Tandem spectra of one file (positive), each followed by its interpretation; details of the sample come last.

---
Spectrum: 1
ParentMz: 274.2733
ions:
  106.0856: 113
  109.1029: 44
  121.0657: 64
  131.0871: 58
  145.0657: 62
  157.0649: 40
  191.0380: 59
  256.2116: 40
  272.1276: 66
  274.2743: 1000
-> Composition C16H36NO2+; not identified further. This scan alone may not settle the call. Retention time: 3.3 min.

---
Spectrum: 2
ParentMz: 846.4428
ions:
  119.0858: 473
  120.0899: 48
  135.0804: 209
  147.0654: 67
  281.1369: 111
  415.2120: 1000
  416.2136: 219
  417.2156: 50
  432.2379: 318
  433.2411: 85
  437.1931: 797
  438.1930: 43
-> Best ion formula, uncertain: C48H64NO12+. Another ion of the same compound would help confirm this. (p = 0.67). Retention time: 3.9 min.
Peak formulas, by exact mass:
m/z 438.1930 C25H28NO6+
m/z 437.1931 C26H29O6+
m/z 432.2379 C24H34NO6+
m/z 415.2120 C24H31O6+
m/z 281.1369 C15H21O5+
m/z 147.0654 C6H11O4+
m/z 135.0804 C9H11O+
m/z 119.0858 C9H11+

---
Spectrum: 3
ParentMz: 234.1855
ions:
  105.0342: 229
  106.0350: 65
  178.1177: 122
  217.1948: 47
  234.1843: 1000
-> Composition C15H24NO+; not identified further. Retention time: 4.5 min.

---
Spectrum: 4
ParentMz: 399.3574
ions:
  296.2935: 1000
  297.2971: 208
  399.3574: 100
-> Likely pendecamaine, CCCCCCCCCCCCCCCC(=O)NCCC[N+](C)(C)CC(=O)[O-] or a close isomer (C23H46N2O3, [M+H]+). (p = 0.80). Retention time: 5.0 min.
Candidates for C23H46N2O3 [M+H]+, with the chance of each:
pendecamaine, CCCCCCCCCCCCCCCC(=O)NCCC[N+](C)(C)CC(=O)[O-], p=80%
other, p=20%
Peak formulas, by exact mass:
m/z 399.3574 C23H47N2O3+ (precursor)
m/z 296.2935 C19H38NO+

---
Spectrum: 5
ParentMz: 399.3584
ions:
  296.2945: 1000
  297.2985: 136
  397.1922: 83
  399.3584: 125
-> Likely pendecamaine, CCCCCCCCCCCCCCCC(=O)NCCC[N+](C)(C)CC(=O)[O-] or a close isomer (C23H46N2O3, [M+H]+). (p = 0.78). Retention time: 5.0 min.
Candidates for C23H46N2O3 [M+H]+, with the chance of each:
pendecamaine, CCCCCCCCCCCCCCCC(=O)NCCC[N+](C)(C)CC(=O)[O-], p=78%
other, p=22%
Peak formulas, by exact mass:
m/z 399.3584 C23H47N2O3+ (precursor)
m/z 296.2945 C19H38NO+

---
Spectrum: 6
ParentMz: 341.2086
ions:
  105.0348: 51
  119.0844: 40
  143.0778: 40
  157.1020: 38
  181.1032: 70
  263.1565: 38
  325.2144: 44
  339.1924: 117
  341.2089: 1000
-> Composition C20H30NaO3+; not identified further. Another ion of the same compound would help confirm this. Retention time: 5.8 min.

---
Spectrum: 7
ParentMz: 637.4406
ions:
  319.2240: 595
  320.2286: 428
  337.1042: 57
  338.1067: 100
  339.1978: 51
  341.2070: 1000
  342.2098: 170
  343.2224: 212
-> Best ion formula, uncertain: C35H61N2O8+. This scan alone may not settle the call. (p = 0.59). Retention time: 6.3 min.
Peak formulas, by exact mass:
m/z 343.2224 C17H31N2O5+
m/z 341.2070 C17H29N2O5+
m/z 337.1042 C15H17N2O7+
m/z 319.2240 C15H31N2O5+

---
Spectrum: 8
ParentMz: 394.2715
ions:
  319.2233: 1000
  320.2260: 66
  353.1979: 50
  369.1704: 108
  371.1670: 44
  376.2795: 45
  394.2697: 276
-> Composition C24H37NNaO2+; not identified further. Another ion of the same compound would help confirm this. Some main peaks are unassigned, so the spectrum may be mixed. Retention time: 6.5 min.

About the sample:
Organism or sample type: Cyanobacteria
MS platform: maXis
Data set: Cyanobacteria Plate 32 33 34
Accession: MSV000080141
